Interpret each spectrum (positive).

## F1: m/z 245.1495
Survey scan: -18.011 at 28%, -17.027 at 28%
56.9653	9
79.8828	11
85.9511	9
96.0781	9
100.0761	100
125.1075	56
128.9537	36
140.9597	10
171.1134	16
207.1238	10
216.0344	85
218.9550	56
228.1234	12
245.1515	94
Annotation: Ion formula probably C11H21N2O4+. RT = 435 s Energy setting: 35.

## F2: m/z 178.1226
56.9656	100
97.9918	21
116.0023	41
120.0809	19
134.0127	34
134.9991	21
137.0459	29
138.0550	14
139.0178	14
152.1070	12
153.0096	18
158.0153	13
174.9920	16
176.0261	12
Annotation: Ion formula probably C11H16NO+. This spectrum alone may not be enough to confirm it. Much of the strong signal is not assigned to this ion. The spectrum may be mixed. RT = 459 s Energy setting: 35.

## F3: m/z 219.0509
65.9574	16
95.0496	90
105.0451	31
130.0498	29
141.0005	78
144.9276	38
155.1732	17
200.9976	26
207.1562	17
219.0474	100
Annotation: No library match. No confident formula. Low-mass fragments fit 105.0451 C6H5N2+. RT = 475 s Energy setting: 35.

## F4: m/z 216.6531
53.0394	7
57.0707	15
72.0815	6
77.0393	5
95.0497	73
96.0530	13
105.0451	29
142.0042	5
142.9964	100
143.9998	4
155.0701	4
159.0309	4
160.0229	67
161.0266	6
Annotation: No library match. No confident formula. RT = 478 s Energy setting: 35.

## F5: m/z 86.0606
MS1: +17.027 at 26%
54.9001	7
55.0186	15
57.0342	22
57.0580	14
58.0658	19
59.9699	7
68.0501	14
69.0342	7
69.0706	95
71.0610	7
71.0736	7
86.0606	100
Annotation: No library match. No confident formula. Neutral losses: H2O to 68.0501, CO to 58.0658, CH5N to 55.0186. Low-mass fragments fit 69.0342 C4H5O+, 68.0501 C4H6N+. RT = 482 s Energy setting: 35.

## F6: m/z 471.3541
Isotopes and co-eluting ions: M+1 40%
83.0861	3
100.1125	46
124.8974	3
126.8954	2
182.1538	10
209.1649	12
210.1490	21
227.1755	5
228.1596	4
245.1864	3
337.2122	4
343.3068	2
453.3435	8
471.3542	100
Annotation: [M+H]+ of C24H46N4O5; a weak lead is NCCCCCCNC(=O)CCCCC(=O)NCCCCCCNC(=O)CCCCC(=O)O or something close to it. RT = 518 s Energy setting: 35.
Annotated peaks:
- 83.0861 = C6H11+
- 100.1125 = C6H14N+
- 182.1538 = C11H20NO+
- 209.1649 = C12H21N2O+
- 210.1490 = C12H20NO2+
- 227.1755 = C12H23N2O2+
- 228.1596 = C12H22NO3+
- 245.1864 = C12H25N2O3+
- 343.3068 = C18H39N4O2+
- 453.3435 = C24H45N4O4+ (H2O lost)
- 471.3542 = C24H47N4O5+ (precursor)
Structure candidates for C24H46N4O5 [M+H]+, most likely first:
- 0.40 NCCCCCCNC(=O)CCCCC(=O)NCCCCCCNC(=O)CCCCC(=O)O
- 0.60 none of these

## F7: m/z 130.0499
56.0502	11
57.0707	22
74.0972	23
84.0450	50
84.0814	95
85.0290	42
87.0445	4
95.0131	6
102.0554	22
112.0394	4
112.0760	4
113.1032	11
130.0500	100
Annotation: The ion is C5H8NO3+. The spectrum may be mixed. RT = 544 s Energy setting: 35.

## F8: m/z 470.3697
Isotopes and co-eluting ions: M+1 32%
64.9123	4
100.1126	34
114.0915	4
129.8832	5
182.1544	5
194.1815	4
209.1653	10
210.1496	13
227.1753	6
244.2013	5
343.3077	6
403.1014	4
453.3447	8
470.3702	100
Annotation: Ion formula probably C24H48N5O4+. RT = 589 s Energy setting: 35.
Annotated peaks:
- 100.1126 = C6H14N+
- 114.0915 = C6H12NO+
- 182.1544 = C11H20NO+
- 209.1653 = C12H21N2O+
- 210.1496 = C12H20NO2+
- 227.1753 = C12H23N2O2+
- 343.3077 = C18H39N4O2+
- 453.3447 = C24H45N4O4+ (NH3 lost)
- 470.3702 = C24H48N5O4+ (precursor)

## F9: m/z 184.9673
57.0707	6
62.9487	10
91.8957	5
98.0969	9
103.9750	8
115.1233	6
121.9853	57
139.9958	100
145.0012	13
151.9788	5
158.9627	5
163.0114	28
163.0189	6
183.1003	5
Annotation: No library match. No confident formula. The spectrum may be mixed. RT = 620 s Energy setting: 35.

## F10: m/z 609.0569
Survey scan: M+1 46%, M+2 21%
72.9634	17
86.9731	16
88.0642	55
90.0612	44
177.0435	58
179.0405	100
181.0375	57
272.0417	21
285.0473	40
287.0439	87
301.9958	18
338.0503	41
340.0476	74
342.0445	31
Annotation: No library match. No confident formula. RT = 642 s Energy setting: 35.

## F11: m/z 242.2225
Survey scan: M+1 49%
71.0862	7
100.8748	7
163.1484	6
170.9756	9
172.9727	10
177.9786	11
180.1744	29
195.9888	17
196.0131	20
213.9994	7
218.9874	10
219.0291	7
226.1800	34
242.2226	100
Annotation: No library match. No confident formula. Low-mass fragments fit 71.0862 C5H11+. RT = 642 s Energy setting: 35.

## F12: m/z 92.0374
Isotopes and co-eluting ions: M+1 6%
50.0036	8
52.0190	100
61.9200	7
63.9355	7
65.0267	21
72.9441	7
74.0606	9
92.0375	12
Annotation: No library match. No confident formula. Neutral losses: HCN to 65.0267. RT = 656 s Energy setting: 35.

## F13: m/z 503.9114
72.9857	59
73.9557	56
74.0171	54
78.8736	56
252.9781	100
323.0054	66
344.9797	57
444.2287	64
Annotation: Reads as inorganic or metal-containing ion. RT = 694 s Energy setting: 35.

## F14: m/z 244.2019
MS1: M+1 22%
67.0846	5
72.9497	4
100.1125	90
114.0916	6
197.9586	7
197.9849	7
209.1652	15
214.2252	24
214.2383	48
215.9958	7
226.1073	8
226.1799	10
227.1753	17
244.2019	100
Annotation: C12H26N3O2+; most likely C12H25N3O2 as [M+H]+. No structure assigned. A better scan would help confirm this. RT = 717 s Energy setting: 35.
Annotated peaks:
- 100.1125 = C6H14N+
- 114.0916 = C6H12NO+
- 209.1652 = C12H21N2O+ (H2O + NH3 lost)
- 227.1753 = C12H23N2O2+ (NH3 lost)
- 244.2019 = C12H26N3O2+ (precursor)
Structure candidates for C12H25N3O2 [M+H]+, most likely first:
- 0.17 6-amino-N-(6-amino-6-oxohexyl)hexanamide, NCCCCCC(=O)NCCCCCC(N)=O (in silico)
- 0.83 none of these

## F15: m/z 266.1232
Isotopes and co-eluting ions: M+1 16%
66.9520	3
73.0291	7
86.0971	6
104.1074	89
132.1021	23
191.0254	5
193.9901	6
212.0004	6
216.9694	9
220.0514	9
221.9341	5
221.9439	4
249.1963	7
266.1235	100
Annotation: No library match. Formula candidates: C10H20NO7+, score 0.71. Under C10H20NO7+: fragments: 132.1021 C6H14NO2+, 104.1074 C5H14NO+, 86.0971 C5H12N+, 73.0291 C3H5O2+. RT = 721 s Energy setting: 35.

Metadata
Mass spectrometer: Q Exactive
Study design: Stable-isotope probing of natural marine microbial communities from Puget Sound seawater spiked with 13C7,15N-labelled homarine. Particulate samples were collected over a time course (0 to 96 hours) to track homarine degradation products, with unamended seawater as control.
Run details: dose: 90 nM; latitude and longitude as deposited: 48.15 N, 123.01 W; time: 0 hours; material: marine particulate matter on filter; treatment: 13C7,15N-labelled homarine; method: HILIC positive mode DDA; setting: Puget Sound seawater, 8 m depth, summer
Study: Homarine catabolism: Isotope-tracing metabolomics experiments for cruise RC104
